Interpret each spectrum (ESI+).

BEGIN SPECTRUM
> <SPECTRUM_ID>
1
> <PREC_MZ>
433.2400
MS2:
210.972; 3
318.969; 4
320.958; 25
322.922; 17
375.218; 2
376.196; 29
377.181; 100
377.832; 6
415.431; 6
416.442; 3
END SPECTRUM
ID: Formula candidates: C20H34N4NaO5+, score 0.81. Top candidate: [M+Na]+ of C20H34N4O5. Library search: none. Retention 752 s.

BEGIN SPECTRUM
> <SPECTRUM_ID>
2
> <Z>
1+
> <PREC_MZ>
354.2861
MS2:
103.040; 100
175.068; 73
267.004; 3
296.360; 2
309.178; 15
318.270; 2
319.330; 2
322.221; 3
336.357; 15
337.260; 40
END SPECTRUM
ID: Precursor loses NH3 to 337.260. Small ions: 103.040 C4H7O3+. No formula scored well. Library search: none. Retention 297 s.

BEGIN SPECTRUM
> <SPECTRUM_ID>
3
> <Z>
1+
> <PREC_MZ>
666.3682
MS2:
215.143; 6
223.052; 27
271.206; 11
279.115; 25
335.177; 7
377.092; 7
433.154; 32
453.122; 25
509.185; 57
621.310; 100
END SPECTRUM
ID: Precursor loses C2H7N to 621.310. Formula candidates: C35H58NO7P2+, score 0.23. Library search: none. Retention 2293 s.

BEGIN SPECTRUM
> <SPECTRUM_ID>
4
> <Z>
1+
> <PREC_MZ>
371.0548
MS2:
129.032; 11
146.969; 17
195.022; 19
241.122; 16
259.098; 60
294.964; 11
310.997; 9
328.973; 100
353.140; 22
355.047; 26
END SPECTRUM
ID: Likely metal adduct ion. A better scan would help confirm this. Confidence 0.76. Retention 1065 s.

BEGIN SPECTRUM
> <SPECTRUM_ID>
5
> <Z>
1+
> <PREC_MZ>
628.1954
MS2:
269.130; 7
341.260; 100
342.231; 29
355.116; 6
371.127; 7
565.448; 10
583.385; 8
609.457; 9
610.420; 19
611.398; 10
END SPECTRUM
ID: Formula candidates: C30H34N3O10S+, score 0.08. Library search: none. Retention 1831 s.

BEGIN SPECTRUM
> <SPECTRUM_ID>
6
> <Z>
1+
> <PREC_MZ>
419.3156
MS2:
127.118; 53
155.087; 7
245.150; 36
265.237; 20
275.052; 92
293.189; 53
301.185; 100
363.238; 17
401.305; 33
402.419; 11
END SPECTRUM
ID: Tentative composition C26H43O4+. Some main peaks are unassigned, so the spectrum may be mixed. Retention 498 s.

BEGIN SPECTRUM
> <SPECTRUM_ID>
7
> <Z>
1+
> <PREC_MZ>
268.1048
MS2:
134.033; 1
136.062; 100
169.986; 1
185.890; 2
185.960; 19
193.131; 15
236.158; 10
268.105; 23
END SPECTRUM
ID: Tentative composition C10H14N5O4+. Confidence 0.62. Retention 202 s.
Structure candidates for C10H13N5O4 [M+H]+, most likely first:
  Adenosine, Nc1ncnc2c1ncn2C1OC(CO)C(O)C1O 15%
  other 85%
Annotated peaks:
  268.105 = C10H14N5O4+ (precursor)
  136.062 = C5H6N5+

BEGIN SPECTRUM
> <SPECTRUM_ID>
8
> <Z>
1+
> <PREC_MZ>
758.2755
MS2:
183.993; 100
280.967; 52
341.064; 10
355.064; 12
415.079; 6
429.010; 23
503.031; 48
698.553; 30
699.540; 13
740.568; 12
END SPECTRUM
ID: Likely siloxane background ion. A better scan would help confirm this. Confidence 0.93. Retention 2116 s.

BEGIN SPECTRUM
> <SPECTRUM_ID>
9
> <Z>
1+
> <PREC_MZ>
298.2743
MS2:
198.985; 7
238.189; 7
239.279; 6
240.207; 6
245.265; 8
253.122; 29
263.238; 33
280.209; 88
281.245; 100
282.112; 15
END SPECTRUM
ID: Composition C18H36NO2+; not identified further. Retention 1422 s.

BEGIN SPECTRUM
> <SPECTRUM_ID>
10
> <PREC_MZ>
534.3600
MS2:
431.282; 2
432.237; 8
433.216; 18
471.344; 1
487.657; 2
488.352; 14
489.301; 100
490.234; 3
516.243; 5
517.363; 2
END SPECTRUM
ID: Formula candidates: C34H48NO4+, score 0.22. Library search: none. Retention 807 s.

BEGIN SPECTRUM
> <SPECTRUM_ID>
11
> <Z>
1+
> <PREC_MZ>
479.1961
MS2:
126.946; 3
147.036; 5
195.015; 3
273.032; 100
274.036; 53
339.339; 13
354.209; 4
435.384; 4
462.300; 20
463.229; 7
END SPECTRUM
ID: No formula scored well. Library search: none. Retention 917 s.

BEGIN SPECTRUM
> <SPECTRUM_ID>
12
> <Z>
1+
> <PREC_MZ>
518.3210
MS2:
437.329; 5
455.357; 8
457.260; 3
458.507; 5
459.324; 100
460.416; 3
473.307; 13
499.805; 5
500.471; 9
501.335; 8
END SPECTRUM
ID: Tentatively the lipid LPC 16:0 (C24H50NO7P, [M+Na]+). A better scan would help confirm this. Confidence 0.68. Retention 1125 s.
Annotated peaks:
  459.324 = C23H49NaO5P+

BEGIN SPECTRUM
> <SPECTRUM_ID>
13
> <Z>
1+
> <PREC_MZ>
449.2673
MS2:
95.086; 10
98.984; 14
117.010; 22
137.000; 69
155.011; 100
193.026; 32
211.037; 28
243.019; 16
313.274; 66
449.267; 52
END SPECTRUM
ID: Small ions: 95.086 C7H11+. No formula scored well. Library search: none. Retention 877 s.

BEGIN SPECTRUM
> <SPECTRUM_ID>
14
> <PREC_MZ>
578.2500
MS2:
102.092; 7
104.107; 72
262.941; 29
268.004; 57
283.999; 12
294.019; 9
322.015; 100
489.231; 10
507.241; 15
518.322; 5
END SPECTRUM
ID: Small ions: 104.107 C5H14NO+, 102.092 C5H12NO+. Possible markers: 104.107 (choline). No formula scored well. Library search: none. Retention 1063 s.

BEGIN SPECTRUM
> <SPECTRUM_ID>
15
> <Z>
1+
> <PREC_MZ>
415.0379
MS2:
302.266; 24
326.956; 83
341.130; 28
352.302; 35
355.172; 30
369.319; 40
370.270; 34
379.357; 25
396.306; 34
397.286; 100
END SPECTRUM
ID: Likely inorganic or metal-containing ion. A better scan would help confirm this. Confidence 0.78. Retention 1918 s.

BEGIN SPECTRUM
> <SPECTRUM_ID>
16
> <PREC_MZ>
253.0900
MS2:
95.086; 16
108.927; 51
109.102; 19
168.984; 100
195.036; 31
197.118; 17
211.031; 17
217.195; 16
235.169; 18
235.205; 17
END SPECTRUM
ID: Small ions: 109.102 C8H13+, 95.086 C7H11+. No formula scored well. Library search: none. Retention 591 s.

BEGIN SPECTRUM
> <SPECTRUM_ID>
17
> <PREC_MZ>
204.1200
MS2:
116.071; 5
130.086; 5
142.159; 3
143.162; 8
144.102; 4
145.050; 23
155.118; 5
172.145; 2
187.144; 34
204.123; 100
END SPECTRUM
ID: Small ions: 130.086 C6H12NO2+. No formula scored well. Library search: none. Retention 280 s.

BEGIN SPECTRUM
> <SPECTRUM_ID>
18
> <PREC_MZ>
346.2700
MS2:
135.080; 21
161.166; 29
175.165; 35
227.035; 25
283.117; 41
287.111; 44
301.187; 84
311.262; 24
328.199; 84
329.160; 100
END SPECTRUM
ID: No formula scored well. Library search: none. Retention 1145 s.

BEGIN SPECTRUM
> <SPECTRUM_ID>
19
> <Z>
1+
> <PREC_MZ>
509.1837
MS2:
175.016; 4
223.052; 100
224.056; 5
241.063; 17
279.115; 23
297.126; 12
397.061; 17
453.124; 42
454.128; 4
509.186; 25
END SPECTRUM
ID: Likely metal adduct ion. Confidence 0.66. Retention 2029 s.

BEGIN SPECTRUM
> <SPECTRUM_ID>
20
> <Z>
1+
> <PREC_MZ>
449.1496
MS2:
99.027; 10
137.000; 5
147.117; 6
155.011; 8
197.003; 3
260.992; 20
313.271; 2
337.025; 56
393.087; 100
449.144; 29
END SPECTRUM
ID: Tentative composition C19H31O8P2+. A better scan would help confirm this. Confidence 0.68. Retention 181 s.
Structure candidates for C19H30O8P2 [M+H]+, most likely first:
  CC(C)(C)c1ccc(OP2(=O)OCC3(COP(=O)(O)OC3)CO2)c(C(C)(C)C)c1 32%
  other 68%
Annotated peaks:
  393.087 = C15H23O8P2+
  337.025 = C11H15O8P2+
  260.992 = C5H11O8P2+
  155.011 = C3H8O5P+
  147.117 = C11H15+
  137.000 = C3H6O4P+

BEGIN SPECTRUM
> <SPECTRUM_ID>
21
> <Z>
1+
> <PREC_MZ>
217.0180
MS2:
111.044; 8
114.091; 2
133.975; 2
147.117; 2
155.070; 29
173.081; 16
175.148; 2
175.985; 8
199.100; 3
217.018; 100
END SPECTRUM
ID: Small ions: 111.044 C6H7O2+. No formula scored well. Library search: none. Retention 2004 s.

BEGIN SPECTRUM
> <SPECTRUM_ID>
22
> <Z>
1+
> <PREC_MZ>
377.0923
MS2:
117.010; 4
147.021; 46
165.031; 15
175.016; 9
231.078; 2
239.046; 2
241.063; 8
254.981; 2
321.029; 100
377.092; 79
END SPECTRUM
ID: Probably not a sample metabolite as such: calcium adduct ion, CaC17H21O7+. Confidence 0.78. Retention 1250 s.

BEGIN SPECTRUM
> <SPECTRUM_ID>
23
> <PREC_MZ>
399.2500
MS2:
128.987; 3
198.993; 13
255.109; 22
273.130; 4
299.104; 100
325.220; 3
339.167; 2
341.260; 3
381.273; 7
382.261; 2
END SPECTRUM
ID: Composition C18H40O7P+; not identified further. A better scan would help confirm this. Some main peaks are unassigned, so the spectrum may be mixed. Retention 1221 s.

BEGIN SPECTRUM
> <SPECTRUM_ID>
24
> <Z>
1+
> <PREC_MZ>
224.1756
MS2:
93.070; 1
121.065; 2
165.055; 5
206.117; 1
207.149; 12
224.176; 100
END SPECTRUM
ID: Tentative composition C12H22N3O+. Confidence 0.76. Retention 239 s.
Annotated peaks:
  224.176 = C12H22N3O+ (precursor)
  207.149 = C12H19N2O+
  121.065 = C8H9O+
  93.070 = C7H9+

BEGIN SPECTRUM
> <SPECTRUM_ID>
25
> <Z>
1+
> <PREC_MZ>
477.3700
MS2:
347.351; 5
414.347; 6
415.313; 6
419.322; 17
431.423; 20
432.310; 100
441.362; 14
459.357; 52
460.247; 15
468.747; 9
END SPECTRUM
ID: Formula candidates: C28H49N2O4+, score 0.59. Top candidate: [M+H]+ of C28H48N2O4. Assuming C28H49N2O4+: peaks explained: 459.357 C28H47N2O3+, 432.310 C26H42NO4+. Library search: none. Retention 2218 s.

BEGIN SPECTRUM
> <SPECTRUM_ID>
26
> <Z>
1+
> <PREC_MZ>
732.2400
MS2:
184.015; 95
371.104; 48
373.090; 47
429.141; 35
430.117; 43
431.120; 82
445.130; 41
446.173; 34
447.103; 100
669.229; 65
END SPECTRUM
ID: Formula candidates: C37H38N3O13+, score 0.12. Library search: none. Retention 2087 s.

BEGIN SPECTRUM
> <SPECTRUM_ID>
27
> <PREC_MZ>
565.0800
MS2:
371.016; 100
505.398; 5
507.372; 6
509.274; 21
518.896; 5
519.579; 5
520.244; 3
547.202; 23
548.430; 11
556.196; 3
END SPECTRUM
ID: Tentative composition C16H27N2O16P2+. A better scan would help confirm this. Confidence 0.58. Retention 2241 s.
Structure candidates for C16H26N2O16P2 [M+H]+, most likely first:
  dTDP-D-glucose, Cc1cn(C2CC(O)C(COP(=O)(O)OP(=O)(O)OC3OC(CO)C(O)C(O)C3O)O2)c(=O)[nH]c1=O 31%
  other 69%

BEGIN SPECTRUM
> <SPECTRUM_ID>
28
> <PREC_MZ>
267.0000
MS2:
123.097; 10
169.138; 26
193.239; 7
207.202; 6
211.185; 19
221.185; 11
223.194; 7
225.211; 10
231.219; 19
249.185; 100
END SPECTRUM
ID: Likely inorganic or metal-containing ion. A better scan would help confirm this. Confidence 0.78. Retention 1936 s.

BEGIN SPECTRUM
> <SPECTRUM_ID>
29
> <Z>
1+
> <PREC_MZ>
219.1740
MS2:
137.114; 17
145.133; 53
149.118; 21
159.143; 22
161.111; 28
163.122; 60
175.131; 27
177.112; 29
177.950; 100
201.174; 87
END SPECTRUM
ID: No formula scored well. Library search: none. Retention 1468 s.

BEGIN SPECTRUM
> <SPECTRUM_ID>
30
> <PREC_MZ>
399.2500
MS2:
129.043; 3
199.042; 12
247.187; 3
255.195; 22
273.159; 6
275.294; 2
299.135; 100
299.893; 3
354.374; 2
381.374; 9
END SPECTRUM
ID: Composition C18H40O7P+; not identified further. A better scan would help confirm this. Some main peaks are unassigned, so the spectrum may be mixed. Retention 1874 s.

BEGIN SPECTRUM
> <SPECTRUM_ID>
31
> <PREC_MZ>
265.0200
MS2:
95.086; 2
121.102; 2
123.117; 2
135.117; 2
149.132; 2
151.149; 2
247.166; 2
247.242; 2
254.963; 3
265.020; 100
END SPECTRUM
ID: No formula scored well. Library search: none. Retention 1747 s.

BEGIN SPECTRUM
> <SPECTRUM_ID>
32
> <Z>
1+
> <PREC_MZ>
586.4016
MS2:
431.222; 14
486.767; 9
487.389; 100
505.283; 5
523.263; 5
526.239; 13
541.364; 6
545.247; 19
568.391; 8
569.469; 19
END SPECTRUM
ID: Formula candidates: C28H62NO7P2+, score 0.72. Top candidate: [M+H]+ of C28H61NO7P2. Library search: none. Retention 743 s.

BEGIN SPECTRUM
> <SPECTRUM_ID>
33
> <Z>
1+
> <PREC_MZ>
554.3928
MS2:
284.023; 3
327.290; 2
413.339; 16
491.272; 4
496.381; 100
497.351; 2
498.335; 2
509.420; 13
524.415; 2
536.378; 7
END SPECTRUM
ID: Formula candidates: C33H52N3O4+, score 0.09. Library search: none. Retention 1056 s.

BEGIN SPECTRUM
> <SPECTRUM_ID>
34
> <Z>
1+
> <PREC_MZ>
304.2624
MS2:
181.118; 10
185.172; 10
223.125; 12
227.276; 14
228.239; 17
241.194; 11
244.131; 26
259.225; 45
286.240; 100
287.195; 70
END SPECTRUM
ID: Tentative composition C18H35NNaO+. This ion alone may not settle the call. Some main peaks are unassigned, so the spectrum may be mixed. Retention 1408 s.

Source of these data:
Species: Mus musculus
Instrument: LTQ Orbitrap Velos
Study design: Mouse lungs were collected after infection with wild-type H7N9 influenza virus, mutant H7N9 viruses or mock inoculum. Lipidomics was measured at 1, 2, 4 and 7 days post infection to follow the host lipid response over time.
Preparation in this study: MPLEx chloroform/methanol extraction of homogenized lung; lipid (organic) phase analyzed by LC-MS/MS on LTQ Orbitrap Velos, positive mode.
Sample metadata: material: lung; time: 4 days; method: lipidomics LC-MS/MS positive mode, LTQ Orbitrap Velos
Project: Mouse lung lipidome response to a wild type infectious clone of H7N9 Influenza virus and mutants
Keywords: omics, lipidomics, H7N9
